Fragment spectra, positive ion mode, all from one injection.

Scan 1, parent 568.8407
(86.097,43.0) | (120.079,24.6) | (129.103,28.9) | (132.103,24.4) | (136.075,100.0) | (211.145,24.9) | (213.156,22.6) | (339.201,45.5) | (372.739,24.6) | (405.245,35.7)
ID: Low-mass fragments fit 132.103 C6H14NO2+, 129.103 C6H13N2O+, 86.097 C5H12N+. tR 2.8 min.

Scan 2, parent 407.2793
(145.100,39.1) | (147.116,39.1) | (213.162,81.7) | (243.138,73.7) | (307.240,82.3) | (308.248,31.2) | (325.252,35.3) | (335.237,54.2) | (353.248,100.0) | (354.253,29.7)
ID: Composition C24H39O5+; not identified further. This scan alone may not settle the call. tR 4.5 min.

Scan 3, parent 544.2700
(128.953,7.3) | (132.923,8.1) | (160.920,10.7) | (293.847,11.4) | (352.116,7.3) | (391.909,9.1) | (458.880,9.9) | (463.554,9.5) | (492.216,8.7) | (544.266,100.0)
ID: Best ion formula, uncertain: C31H39NNaO6+. This scan alone may not settle the call. tR 4.6 min.

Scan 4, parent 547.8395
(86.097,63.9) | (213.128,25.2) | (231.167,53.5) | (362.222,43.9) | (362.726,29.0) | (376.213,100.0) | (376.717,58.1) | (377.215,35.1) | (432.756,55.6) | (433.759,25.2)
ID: Low-mass fragments fit 86.097 C5H12N+. tR 3.0 min.

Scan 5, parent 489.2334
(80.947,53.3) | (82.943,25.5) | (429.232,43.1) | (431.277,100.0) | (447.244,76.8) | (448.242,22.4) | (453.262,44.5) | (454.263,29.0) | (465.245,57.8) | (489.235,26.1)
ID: No confident match or formula. tR 4.9 min.

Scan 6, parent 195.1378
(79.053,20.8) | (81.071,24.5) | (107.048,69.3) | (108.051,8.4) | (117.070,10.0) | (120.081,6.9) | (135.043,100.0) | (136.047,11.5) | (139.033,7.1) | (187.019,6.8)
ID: Composition C12H19O2+; not identified further. This scan alone may not settle the call. tR 4.1 min.

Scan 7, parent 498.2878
(126.021,65.8) (C2H8NO3S+) | (159.116,18.4) (C12H15+) | (208.063,31.9) (C7H14NO4S+) | (209.132,29.8) (C16H17+) | (213.168,29.8) (C13H25S+) | (243.183,19.4) | (319.245,28.3) (C21H35S+ loss of C5H9NO6) | (337.250,100.0) | (338.254,20.5) | (462.266,69.2) (C26H40NO4S+ loss of 2 H2O)
ID: Ion C26H44NO6S+, likely [M+H]+ of C26H43NO6S; structure open. tR 4.0 min.

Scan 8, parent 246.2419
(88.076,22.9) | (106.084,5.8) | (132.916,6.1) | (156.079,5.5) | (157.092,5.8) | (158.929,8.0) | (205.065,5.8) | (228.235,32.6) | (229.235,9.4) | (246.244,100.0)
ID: Composition C14H32NO2+; not identified further. This scan alone may not settle the call. tR 3.6 min.

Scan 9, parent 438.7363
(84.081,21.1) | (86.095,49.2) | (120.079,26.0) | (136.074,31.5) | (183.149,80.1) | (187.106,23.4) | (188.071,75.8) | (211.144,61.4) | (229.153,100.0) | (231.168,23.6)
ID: Low-mass fragments fit 86.095 C5H12N+, 84.081 C5H10N+. tR 2.7 min.

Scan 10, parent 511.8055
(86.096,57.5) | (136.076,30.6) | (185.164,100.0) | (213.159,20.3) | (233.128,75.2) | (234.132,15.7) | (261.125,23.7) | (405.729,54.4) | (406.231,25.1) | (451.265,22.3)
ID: Low-mass fragments fit 86.096 C5H12N+. tR 2.8 min.

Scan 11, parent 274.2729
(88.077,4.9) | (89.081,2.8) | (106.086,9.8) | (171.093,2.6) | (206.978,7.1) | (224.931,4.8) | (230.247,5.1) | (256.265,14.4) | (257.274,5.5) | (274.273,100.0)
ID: Composition C16H36NO2+; not identified further. This scan alone may not settle the call. tR 4.4 min.

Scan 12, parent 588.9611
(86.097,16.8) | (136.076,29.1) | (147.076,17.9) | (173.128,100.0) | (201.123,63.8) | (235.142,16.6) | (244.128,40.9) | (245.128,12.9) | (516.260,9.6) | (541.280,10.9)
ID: Low-mass fragments fit 147.076 C5H11N2O3+, 136.076 C8H10NO+, 86.097 C5H12N+. tR 3.2 min.

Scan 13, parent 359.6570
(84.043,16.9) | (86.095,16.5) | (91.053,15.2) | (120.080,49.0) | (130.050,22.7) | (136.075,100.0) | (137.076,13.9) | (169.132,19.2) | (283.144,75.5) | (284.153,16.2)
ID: Low-mass fragments fit 130.050 C5H8NO3+, 120.080 C8H10N+, 86.095 C5H12N+. tR 2.6 min.

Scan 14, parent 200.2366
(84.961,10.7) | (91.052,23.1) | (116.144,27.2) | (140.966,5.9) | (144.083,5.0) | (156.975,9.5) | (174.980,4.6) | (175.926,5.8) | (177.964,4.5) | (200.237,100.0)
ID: Composition C13H30N+; not identified further. This scan alone may not settle the call. tR 3.8 min.

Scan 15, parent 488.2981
(339.232,0.9) (C23H31O2+ loss of C3H12NNaO4) | (412.282,2.3) (C24H39NNaO3+ loss of C2H4O3) | (413.268,10.4) | (414.275,2.2) | (431.283,1.1) | (434.053,1.0) | (452.280,0.9) | (470.288,11.3) (C26H41NNaO5+ loss of H2O) | (471.286,3.6) | (488.298,100.0) (C26H43NNaO6+ (precursor))
ID: [M+Na]+ of C26H43NO6; probably glycocholic acid, CC(CCC(=O)NCC(=O)O)C1CCC2C3C(O)CC4CC(O)CCC4(C)C3CC(O)C12C or a near isomer. tR 4.2 min.
Possible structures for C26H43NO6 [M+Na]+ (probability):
- glycocholic acid, CC(CCC(=O)NCC(=O)O)C1CCC2C3C(O)CC4CC(O)CCC4(C)C3CC(O)C12C: 0.37
- CC(CCC(=O)NCC(=O)O)C1CCC2C3CC(O)C4CC(O)CCC4(C)C3CC(O)C12C: 0.11
- CC(CCC(=O)NCC(=O)O)C1CCC2C3(O)CCC4CC(O)CCC4(C)C3CC(O)C12C: 0.05
- other: 0.47

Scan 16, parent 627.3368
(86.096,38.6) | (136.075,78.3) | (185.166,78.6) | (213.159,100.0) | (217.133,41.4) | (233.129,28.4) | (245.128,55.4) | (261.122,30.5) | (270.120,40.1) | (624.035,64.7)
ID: Low-mass fragments fit 86.096 C5H12N+. tR 2.7 min.

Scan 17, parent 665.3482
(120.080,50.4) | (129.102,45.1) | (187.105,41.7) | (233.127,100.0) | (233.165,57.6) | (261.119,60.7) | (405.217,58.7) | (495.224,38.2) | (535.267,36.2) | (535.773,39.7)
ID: Low-mass fragments fit 120.080 C8H10N+. tR 2.6 min.

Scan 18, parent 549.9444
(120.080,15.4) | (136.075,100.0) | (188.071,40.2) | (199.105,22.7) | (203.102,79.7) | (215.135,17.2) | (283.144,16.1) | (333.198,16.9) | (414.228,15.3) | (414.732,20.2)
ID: Low-mass fragments fit 120.080 C8H10N+. tR 2.7 min.

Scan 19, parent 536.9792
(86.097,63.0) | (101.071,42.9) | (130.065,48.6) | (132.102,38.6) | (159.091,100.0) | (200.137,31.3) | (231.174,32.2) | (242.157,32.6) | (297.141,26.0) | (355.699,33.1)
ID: Low-mass fragments fit 159.091 C10H11N2+, 130.065 C9H8N+, 101.071 C4H9N2O+, 86.097 C5H12N+. tR 3.1 min.

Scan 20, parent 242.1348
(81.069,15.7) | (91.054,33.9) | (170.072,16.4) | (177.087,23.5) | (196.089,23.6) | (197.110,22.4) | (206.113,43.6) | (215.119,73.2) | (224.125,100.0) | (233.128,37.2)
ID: Precursor loses H2O to 224.125, 2 H2O to 206.113. tR 4.9 min.

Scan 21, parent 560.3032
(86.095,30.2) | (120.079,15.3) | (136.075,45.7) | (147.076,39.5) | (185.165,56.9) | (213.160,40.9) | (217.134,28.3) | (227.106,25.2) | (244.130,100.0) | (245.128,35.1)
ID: Low-mass fragments fit 147.076 C5H11N2O3+. tR 2.8 min.

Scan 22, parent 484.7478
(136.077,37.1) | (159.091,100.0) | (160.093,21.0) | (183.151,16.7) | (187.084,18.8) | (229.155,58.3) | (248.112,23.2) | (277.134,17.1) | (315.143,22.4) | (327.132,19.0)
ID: Low-mass fragments fit 159.091 C10H11N2+. tR 3.3 min.

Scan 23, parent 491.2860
(84.081,13.7) (C5H10N+) | (86.095,13.9) | (120.079,15.5) | (127.088,12.1) | (136.075,67.7) (C8H10NO+) | (182.079,28.7) | (229.155,100.0) (C11H21N2O3+) | (235.140,14.9) (C8H19N4O4+) | (263.136,12.0) (C9H19N4O5+) | (429.211,11.3) (C22H29N4O5+ loss of C3H10O)
ID: Best ion formula, uncertain: C25H39N4O6+. tR 2.6 min.
Possible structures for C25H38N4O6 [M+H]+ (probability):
- tyrosyl-l-valyl-l-prolyl-l-leucine, CC(C)CC(NC(=O)C1CCCN1C(=O)C(NC(=O)C(N)Cc1ccc(O)cc1)C(C)C)C(=O)O: 0.32
- other: 0.68

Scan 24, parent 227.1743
(84.086,11.1) | (86.095,98.2) (C5H12N+ loss of C7H11NO2) | (98.097,12.1) (C6H12N+ loss of C6H11NO2) | (113.039,9.0) (C9H5+ loss of C3H18N2O2) | (114.091,68.6) (C6H12NO+ loss of C6H11NO) | (154.158,100.0) (C10H20N+ loss of C2H3NO2) | (169.043,9.6) | (182.151,13.6) | (199.182,21.6) | (227.178,26.9) (C12H23N2O2+ (precursor))
ID: Composition C12H23N2O2+; not identified further. This scan alone may not settle the call. tR 3.2 min.

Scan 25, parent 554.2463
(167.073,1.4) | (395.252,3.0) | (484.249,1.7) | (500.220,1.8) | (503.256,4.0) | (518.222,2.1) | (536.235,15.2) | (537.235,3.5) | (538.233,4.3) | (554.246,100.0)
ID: Precursor loses H2O to 536.235. tR 4.0 min.

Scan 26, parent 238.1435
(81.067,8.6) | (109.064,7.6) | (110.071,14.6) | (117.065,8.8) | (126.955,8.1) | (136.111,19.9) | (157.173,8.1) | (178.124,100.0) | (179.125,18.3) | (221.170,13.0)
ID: Composition C13H20NO3+; not identified further. This scan alone may not settle the call. tR 4.5 min.

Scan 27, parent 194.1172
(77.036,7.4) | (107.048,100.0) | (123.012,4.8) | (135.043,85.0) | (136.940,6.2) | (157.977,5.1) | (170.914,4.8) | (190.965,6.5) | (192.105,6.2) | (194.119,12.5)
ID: Composition C11H16NO2+; not identified further. This scan alone may not settle the call. tR 4.3 min.

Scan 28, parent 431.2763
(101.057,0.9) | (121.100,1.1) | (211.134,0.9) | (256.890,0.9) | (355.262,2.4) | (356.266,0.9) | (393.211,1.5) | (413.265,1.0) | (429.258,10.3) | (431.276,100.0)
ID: Composition C24H40NaO5+; not identified further. tR 4.8 min.

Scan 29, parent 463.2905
(86.096,100.0) (C5H12N+) | (103.053,8.8) (C8H7+) | (120.081,80.1) (C8H10N+) | (156.078,8.4) | (189.087,9.1) (C7H13N2O4+) | (191.119,69.9) (C11H15N2O+) | (192.121,11.3) | (219.115,30.2) | (245.182,21.3) | (312.061,8.9)
ID: Best ion formula, uncertain: C24H39N4O5+. tR 3.1 min.

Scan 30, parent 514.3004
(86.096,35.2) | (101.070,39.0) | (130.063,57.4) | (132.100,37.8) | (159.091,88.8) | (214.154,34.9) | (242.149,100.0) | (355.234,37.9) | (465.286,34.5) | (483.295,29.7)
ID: Low-mass fragments fit 101.070 C4H9N2O+, 86.096 C5H12N+. tR 3.2 min.

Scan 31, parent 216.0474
(128.061,10.5) (C10H8+•) | (145.063,4.0) | (161.042,7.7) (C10H9S+ loss of C2HNO) | (171.026,8.7) (C11H7S+ loss of CH3NO) | (188.052,5.9) | (189.035,5.2) | (198.037,11.4) (C12H8NS+ loss of H2O) | (201.023,43.5) (C11H7NOS+•) | (202.025,8.1) | (216.047,100.0) (C12H10NOS+ (precursor))
ID: Ion C12H10NOS+, likely [M+H]+ of C12H9NOS; structure open. This scan alone may not settle the call. tR 4.4 min.

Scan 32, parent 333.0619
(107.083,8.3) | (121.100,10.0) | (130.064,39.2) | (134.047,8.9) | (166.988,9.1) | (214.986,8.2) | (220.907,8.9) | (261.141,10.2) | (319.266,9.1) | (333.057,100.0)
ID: Low-mass fragments fit 121.100 C9H13+. tR 3.4 min.

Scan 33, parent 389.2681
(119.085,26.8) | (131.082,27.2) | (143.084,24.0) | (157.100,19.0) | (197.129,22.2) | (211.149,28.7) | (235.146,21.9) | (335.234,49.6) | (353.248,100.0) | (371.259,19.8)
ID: Ion C24H37O4+, likely [M+H]+ of C24H36O4; structure open. tR 4.4 min.

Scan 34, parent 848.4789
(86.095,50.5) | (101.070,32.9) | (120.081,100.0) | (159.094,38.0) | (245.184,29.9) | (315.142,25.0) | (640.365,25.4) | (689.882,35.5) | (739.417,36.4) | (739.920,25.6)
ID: Low-mass fragments fit 120.081 C8H10N+, 101.070 C4H9N2O+. tR 3.0 min.

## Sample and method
Sample origin: Cutibacterium acnes
Instrument: maXis
Sample: extract: methanol; medium: fecal culture medium with bile salts; method: polar C18 reverse phase, positive ESI, maXis Q-ToF; material: bacterial culture; strain: Propionibacterium acnes HL043PA2; time: 72 h anaerobic incubation
Study: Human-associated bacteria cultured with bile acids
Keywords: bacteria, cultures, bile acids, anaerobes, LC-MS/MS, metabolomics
